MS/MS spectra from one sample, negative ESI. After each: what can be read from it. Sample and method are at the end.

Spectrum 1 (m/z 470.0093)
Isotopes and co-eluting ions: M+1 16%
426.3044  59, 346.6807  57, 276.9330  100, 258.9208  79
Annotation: Reads as inorganic or metal-containing ion. Retention time: 0.4 min. CE 40.

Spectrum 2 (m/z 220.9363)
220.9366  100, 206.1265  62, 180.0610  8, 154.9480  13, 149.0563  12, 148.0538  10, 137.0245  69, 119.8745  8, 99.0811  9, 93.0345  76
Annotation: No annotation. The spectrum may be mixed. Retention time: 0.4 min. CE 40.

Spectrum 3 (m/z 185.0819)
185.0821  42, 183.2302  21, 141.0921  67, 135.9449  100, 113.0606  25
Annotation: Ion formula probably C9H13O4-. The spectrum may be mixed. Retention time: 0.3 min. CE 40.

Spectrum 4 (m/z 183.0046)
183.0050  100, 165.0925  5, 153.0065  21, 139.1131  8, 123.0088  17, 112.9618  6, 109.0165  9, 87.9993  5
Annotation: Likely formula C6H4N2O5 ([M-H]-, ion C6H3N2O5-). The spectrum may be mixed. Retention time: 0.1 min. CE 40.

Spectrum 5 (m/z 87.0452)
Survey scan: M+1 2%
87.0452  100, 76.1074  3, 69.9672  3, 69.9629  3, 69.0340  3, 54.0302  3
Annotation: Ion formula probably C4H7O2-. Retention time: 0.9 min. CE 40.

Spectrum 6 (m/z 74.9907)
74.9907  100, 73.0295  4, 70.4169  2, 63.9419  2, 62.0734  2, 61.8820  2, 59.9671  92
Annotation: Reads as inorganic or metal-containing ion. The spectrum may be mixed. Retention time: 0.9 min. CE 40.

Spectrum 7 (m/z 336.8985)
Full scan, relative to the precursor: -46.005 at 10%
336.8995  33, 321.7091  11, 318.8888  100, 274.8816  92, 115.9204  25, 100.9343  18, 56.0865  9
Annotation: Reads as inorganic or metal-containing ion. Retention time: 0.9 min. CE 40.

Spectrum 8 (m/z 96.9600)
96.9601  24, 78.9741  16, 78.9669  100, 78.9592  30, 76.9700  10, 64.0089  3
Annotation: Reads as inorganic or metal-containing ion. The spectrum may be mixed. Retention time: 0.4 min. CE 40.

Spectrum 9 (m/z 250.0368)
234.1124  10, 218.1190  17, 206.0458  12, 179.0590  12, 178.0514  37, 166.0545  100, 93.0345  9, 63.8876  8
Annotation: Not annotated. The spectrum may be mixed. Retention time: 0.4 min. CE 40.

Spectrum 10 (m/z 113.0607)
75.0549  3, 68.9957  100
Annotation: Ion formula C6H9O2-; adduct and structure open. Possibly formed in the source. Much of the strong signal is not assigned to this ion. The spectrum may be mixed. Retention time: 0.5 min. CE 40.

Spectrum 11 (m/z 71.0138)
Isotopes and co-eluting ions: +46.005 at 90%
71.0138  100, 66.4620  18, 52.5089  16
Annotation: Ion formula C3H3O2-; adduct and structure open. Possibly formed in the source. Retention time: 0.3 min. CE 40.

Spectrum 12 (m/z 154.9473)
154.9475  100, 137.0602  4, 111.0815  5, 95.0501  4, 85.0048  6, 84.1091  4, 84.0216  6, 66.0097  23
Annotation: Unknown. The spectrum may be mixed. Retention time: 0.2 min. CE 40.

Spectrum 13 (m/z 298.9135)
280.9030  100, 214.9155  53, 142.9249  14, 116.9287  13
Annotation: Reads as inorganic or metal-containing ion. Retention time: 0.9 min. CE 40.

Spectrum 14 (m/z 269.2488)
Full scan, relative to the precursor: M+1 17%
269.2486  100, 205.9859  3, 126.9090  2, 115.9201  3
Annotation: Ion formula C17H33O2-; adduct and structure open. Retention time: 0.8 min. CE 40.

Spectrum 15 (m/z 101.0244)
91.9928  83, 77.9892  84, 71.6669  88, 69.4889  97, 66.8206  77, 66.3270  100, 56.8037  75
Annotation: Ion formula C4H5O3-; adduct and structure open. This scan alone may not settle the call. The spectrum may be mixed. Retention time: 0.4 min. CE 40.

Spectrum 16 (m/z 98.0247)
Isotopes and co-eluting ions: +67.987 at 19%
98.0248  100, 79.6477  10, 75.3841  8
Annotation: Ion formula probably C4H4NO2-. Possibly formed in the source. Retention time: 0.3 min. CE 40.

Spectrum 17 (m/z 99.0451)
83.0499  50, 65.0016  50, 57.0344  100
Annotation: Likely formula C5H8O2 ([M-H]-, ion C5H7O2-). The spectrum may be mixed. Retention time: 0.6 min. CE 40.

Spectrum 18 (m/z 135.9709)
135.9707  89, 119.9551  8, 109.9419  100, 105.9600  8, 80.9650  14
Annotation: Reads as inorganic or metal-containing ion. The spectrum may be mixed. Retention time: 0.1 min. CE 40.

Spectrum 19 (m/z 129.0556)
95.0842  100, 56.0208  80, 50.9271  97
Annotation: Ion formula probably C6H9O3-. The spectrum may be mixed. Retention time: 0.6 min. CE 40.

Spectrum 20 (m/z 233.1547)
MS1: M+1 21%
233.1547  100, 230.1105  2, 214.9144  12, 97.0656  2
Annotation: Ion formula probably C15H21O2-. Retention time: 0.3 min. CE 40.

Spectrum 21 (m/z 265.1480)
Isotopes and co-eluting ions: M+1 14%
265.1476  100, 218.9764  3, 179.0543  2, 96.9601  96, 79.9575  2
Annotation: Likely formula C12H26O4S ([M-H]-, ion C12H25O4S-). Retention time: 0.4 min. CE 40.
Fragment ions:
  96.9601: HO4S- (loss of C12H24)
  265.1476: C12H25O4S- precursor
Structure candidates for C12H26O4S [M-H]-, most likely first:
  Dodecyl sulfate, CCCCCCCCCCCCOS(=O)(=O)O: 0.30
  dodecan-5-yl hydrogen sulfate, CCCCCCCC(CCCC)OS(=O)(=O)O: 0.05
  dodecan-6-yl hydrogen sulfate, CCCCCCC(CCCCC)OS(=O)(=O)O: 0.05
  7-methylundecyl hydrogen sulfate, CCCCC(C)CCCCCCOS(=O)(=O)O: 0.04
  2-methylundecyl hydrogen sulfate, CCCCCCCCCC(C)COS(=O)(=O)O: 0.03
  not listed: 0.53

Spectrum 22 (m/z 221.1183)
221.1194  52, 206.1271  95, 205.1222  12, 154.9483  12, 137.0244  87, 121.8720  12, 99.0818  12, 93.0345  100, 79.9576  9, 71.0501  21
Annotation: Tentatively Hexyl salicylate, CCCCCCOC(=O)c1ccccc1O or a related isomer (C13H18O3, [M-H]-). The spectrum may be mixed. Retention time: 0.2 min. CE 40.
Fragment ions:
  71.0501: C4H7O- (loss of C9H10O2)
  93.0345: C6H5O- (loss of C7H12O2)
  99.0818: C6H11O- (loss of C7H6O2)
  137.0244: C7H5O3- (loss of C6H12)
  221.1194: C13H17O3- precursor
Structure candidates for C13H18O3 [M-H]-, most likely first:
  Hexyl salicylate, CCCCCCOC(=O)c1ccccc1O: 0.38
  not listed: 0.62

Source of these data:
MS platform: Thermo Q Exactive HF-X Orbitrap
Run type: pooled QC
Method: negative ion data-dependent MS/MS
Run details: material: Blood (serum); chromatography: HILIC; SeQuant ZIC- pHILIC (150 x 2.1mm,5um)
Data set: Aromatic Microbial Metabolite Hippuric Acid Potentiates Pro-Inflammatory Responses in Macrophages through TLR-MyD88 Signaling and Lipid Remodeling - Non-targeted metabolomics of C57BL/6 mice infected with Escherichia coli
